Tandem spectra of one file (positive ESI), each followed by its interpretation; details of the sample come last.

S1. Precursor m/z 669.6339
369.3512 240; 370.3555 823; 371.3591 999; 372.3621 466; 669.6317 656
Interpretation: Tentative formulas, best first: C44H81N2O2+ (score 0.52, explains 79%). Under C44H81N2O2+: fragments: 371.3591 C22H47N2O2+, 369.3512 C27H45+. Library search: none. Retention time: 646 s.

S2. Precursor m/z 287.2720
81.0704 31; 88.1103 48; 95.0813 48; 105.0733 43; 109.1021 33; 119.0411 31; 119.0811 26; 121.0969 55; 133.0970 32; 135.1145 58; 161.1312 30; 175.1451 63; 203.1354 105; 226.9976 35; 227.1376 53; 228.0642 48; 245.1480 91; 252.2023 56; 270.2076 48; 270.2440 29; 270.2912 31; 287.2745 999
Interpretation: Best ion formula, uncertain: C21H35+. A better scan would help confirm this. Retention time: 648 s.

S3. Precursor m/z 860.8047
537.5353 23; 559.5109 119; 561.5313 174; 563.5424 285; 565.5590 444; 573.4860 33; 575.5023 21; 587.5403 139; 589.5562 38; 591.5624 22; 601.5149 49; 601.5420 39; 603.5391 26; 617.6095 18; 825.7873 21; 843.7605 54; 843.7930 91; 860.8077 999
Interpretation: Best ion formula, uncertain: C55H106NO5+. A better scan would help confirm this. Retention time: 654 s.

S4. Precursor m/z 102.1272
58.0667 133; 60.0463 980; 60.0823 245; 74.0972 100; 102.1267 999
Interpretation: Best ion formula, uncertain: C6H16N+. May be an in-source fragment. Some main peaks are unassigned, so the spectrum may be mixed. Retention time: 668 s.

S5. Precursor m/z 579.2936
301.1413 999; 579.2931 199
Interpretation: The ion is C32H44NaO8+. A better scan would help confirm this. Retention time: 669 s.

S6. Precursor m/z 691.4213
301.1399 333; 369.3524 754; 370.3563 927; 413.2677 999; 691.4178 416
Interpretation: Best ion formula, uncertain: C40H60NaO8+. Retention time: 674 s.
Assigned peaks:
m/z 691.4178 C40H60NaO8+ (precursor)
m/z 369.3524 C27H45+
m/z 301.1399 C16H22NaO4+

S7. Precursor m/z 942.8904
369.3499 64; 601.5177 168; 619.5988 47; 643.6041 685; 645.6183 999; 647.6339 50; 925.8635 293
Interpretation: Best ion formula, uncertain: C61H116NO5+. Retention time: 678 s.
Assigned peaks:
m/z 925.8635 C61H113O5+ (NH3 lost)
m/z 647.6339 C43H83O3+
m/z 645.6183 C43H81O3+
m/z 643.6041 C43H79O3+
m/z 619.5988 C41H79O3+
m/z 601.5177 C39H69O4+
m/z 369.3499 C27H45+

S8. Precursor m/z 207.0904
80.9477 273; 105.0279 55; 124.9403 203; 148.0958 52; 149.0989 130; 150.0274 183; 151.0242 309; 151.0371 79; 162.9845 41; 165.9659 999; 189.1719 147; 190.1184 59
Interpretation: Probably not a sample metabolite as such: calcium adduct ion, CaC8H18NONa+. Retention time: 678 s.

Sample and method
Source: Mus musculus
Sample metadata: strain: C57BL/6; material: plasma; time: 24 weeks of age; treatment: high-fat diet plus streptozotocin
Title: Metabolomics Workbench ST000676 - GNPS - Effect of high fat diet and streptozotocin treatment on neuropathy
